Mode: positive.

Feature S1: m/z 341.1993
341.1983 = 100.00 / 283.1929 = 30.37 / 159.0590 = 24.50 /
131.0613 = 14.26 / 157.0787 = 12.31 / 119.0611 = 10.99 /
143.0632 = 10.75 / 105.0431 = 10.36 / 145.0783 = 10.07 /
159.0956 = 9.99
No formula scored well. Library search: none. Observed at 311 s.

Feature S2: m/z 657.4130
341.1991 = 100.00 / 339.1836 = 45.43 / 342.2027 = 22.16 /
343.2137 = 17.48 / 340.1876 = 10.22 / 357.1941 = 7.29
Tentative formulas, best first: C37H57N2O8+, score 0.08. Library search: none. Observed at 298 s.

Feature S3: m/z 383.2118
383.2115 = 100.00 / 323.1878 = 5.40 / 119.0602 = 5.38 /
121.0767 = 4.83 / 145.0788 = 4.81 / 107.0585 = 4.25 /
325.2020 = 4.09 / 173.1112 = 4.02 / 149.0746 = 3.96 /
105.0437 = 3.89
Fragments with one fitting formula: 119.0602 C7H7N2+. No formula scored well. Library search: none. Observed at 303 s.

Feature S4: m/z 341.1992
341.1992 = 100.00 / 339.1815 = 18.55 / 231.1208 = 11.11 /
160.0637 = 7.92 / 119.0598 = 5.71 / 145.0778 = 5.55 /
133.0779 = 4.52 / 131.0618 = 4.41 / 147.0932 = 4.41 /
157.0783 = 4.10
Fragments with one fitting formula: 119.0598 C7H7N2+. No formula scored well. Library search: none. Observed at 298 s.

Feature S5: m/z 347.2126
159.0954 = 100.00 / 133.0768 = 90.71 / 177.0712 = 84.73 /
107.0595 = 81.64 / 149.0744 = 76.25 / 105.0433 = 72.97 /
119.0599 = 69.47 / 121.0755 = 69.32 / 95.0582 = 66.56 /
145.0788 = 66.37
Fragments with one fitting formula: 119.0599 C7H7N2+. No formula scored well. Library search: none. Observed at 315 s.

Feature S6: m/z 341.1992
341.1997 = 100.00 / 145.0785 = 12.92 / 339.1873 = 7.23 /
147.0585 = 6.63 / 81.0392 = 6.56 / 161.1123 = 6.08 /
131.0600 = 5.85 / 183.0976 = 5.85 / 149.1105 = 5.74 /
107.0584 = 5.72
No formula scored well. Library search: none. Observed at 319 s.

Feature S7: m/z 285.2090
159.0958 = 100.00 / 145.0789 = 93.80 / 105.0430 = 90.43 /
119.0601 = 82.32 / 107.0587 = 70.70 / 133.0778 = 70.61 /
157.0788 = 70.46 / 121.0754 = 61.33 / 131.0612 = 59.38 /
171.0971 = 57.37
Fragments with one fitting formula: 119.0601 C7H7N2+. No formula scored well. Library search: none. Observed at 300 s.

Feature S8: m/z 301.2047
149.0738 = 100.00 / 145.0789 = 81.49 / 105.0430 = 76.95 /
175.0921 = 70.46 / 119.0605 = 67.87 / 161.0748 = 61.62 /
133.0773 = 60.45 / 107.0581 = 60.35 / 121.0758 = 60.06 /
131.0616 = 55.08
No formula scored well. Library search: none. Observed at 311 s.

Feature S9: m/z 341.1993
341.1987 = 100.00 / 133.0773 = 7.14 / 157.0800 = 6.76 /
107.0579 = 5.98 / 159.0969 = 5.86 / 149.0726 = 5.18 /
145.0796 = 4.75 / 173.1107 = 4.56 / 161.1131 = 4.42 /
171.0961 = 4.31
No formula scored well. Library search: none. Observed at 317 s.

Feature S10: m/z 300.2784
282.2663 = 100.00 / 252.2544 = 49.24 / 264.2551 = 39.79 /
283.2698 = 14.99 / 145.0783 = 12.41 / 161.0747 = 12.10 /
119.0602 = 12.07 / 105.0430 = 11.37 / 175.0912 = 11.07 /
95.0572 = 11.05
Precursor loses H2O to 282.2663. No formula scored well. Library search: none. Observed at 298 s.

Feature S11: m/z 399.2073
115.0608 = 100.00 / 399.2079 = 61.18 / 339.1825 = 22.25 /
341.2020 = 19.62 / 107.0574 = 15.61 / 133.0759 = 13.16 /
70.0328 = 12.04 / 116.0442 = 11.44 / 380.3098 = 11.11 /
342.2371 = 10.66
No formula scored well. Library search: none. Observed at 308 s.

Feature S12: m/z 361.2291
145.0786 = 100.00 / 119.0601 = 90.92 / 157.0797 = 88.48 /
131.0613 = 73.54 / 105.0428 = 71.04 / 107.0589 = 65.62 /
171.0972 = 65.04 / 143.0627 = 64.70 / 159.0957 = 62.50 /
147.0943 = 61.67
Fragments with one fitting formula: 119.0601 C7H7N2+. No formula scored well. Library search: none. Observed at 320 s.

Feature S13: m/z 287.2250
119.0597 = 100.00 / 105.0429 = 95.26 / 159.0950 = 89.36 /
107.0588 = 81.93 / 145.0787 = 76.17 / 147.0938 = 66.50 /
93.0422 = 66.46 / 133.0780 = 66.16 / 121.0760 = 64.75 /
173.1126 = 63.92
No formula scored well. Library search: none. Observed at 320 s.

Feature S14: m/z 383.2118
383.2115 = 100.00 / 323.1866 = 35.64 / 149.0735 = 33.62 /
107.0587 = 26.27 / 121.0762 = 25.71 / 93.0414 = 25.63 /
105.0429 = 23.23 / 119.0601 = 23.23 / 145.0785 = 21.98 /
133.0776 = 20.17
Fragments with one fitting formula: 119.0601 C7H7N2+. No formula scored well. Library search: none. Observed at 310 s.

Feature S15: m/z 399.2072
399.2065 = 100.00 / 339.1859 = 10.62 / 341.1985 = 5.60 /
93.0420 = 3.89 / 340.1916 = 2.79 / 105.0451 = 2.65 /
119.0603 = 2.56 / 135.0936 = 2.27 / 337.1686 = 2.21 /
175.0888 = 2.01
Precursor loses C2H4O2 to 339.1859. Fragments with one fitting formula: 119.0603 C7H7N2+, 105.0451 C6H5N2+. No formula scored well. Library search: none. Observed at 306 s.

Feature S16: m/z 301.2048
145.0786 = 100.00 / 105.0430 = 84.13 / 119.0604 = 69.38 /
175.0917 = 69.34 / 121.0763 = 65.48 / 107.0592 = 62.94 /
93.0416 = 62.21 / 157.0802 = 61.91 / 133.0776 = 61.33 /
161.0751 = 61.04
No formula scored well. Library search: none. Observed at 302 s.

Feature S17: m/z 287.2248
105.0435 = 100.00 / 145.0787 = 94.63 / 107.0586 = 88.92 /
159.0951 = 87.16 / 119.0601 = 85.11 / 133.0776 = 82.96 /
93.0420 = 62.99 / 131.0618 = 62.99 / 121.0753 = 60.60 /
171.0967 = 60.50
Fragments with one fitting formula: 119.0601 C7H7N2+. No formula scored well. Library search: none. Observed at 314 s.

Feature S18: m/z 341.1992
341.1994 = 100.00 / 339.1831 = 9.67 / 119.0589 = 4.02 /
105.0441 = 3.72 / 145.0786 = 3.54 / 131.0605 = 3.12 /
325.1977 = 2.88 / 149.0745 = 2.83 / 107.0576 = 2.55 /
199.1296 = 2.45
No formula scored well. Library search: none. Observed at 306 s.

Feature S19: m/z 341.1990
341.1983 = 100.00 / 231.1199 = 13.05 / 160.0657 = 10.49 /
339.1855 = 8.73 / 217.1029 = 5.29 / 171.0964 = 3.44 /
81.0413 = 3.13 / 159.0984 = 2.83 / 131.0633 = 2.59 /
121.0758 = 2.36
No formula scored well. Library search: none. Observed at 296 s.

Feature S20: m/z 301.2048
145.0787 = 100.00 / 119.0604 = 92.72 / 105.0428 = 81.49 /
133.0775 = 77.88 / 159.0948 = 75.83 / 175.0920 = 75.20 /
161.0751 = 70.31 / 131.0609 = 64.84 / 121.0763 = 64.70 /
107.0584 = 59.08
No formula scored well. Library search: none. Observed at 301 s.

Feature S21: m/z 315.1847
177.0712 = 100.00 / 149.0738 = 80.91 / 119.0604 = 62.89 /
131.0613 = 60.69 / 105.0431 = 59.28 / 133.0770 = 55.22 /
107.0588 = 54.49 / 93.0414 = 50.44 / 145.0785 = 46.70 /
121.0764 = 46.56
Fragments with one fitting formula: 119.0604 C7H7N2+. No formula scored well. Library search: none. Observed at 296 s.

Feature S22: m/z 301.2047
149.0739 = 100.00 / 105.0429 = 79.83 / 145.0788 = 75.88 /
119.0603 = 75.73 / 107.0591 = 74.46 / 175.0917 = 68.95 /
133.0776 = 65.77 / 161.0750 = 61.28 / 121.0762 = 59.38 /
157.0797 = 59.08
No formula scored well. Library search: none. Observed at 309 s.

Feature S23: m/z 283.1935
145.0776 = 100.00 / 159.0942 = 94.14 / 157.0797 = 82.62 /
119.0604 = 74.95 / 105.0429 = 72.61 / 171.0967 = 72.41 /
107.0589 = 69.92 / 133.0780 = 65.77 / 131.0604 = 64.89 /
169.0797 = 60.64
Fragments with one fitting formula: 119.0604 C7H7N2+. No formula scored well. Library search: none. Observed at 321 s.

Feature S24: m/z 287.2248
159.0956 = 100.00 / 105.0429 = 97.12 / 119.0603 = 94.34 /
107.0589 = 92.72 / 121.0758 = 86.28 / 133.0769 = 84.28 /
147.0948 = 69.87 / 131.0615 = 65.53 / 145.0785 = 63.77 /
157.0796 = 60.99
Fragments with one fitting formula: 119.0603 C7H7N2+. No formula scored well. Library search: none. Observed at 322 s.

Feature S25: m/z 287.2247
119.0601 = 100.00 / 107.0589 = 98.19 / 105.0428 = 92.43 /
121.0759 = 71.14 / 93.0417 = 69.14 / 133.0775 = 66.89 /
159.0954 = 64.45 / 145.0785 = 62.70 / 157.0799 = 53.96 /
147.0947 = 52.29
Fragments with one fitting formula: 119.0601 C7H7N2+. No formula scored well. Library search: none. Observed at 317 s.

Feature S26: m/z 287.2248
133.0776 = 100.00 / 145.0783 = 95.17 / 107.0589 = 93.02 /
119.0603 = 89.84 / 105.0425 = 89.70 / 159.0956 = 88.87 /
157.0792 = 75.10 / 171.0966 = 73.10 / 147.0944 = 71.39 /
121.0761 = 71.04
Fragments with one fitting formula: 119.0603 C7H7N2+. No formula scored well. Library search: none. Observed at 319 s.

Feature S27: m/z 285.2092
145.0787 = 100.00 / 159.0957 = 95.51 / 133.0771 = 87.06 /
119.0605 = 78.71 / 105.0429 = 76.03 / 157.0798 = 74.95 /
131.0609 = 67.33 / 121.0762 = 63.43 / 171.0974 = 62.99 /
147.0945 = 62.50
Fragments with one fitting formula: 119.0605 C7H7N2+. No formula scored well. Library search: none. Observed at 305 s.

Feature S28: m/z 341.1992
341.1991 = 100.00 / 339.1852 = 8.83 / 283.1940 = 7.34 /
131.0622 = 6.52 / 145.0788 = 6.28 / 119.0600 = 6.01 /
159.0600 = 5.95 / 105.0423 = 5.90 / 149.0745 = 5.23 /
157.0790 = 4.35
Fragments with one fitting formula: 119.0600 C7H7N2+. No formula scored well. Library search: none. Observed at 307 s.

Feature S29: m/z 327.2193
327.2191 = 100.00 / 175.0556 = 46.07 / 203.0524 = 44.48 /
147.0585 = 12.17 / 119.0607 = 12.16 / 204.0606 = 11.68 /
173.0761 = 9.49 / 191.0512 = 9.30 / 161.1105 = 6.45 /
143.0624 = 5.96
Fragments with one fitting formula: 119.0607 C7H7N2+. No formula scored well. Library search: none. Observed at 315 s.

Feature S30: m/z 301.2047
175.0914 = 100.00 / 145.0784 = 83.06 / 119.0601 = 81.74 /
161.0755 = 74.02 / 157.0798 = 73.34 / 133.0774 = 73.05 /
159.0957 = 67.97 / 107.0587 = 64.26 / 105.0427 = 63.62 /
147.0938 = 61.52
No formula scored well. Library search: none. Observed at 306 s.

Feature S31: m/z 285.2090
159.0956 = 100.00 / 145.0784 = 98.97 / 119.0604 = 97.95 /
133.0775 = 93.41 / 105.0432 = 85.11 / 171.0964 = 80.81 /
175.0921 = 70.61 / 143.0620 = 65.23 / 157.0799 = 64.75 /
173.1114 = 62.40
Fragments with one fitting formula: 119.0604 C7H7N2+. No formula scored well. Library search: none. Observed at 306 s.

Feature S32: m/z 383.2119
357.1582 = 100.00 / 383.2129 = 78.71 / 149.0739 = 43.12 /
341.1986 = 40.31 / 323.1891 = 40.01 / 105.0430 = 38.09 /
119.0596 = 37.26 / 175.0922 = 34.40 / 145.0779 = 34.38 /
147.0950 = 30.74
Precursor loses C2H4O2 to 323.1891. No formula scored well. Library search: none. Observed at 312 s.

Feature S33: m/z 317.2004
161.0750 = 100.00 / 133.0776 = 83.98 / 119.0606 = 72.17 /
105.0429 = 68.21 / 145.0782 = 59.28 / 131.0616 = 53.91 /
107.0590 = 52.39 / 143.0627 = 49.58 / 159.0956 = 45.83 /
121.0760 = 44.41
Fragments with one fitting formula: 119.0606 C7H7N2+. No formula scored well. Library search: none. Observed at 322 s.

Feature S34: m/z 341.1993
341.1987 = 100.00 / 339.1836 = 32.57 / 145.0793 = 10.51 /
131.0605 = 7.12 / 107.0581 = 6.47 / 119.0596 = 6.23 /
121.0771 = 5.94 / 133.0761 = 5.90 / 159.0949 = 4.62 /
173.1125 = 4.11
No formula scored well. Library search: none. Observed at 301 s.

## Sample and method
Organism: Sarcophyton glaucum
Instrument: maXis
Sample: strain: S. glaucum clade D; latitude and longitude as deposited: 7.21 N, 134.38 E; material: soft coral crude extract; method: C18 reverse phase, ESI positive, maXis; setting: Neco Channel; extract: dichloromethane-methanol (1:1)
Project: Sarcophyton coral samples from Palau
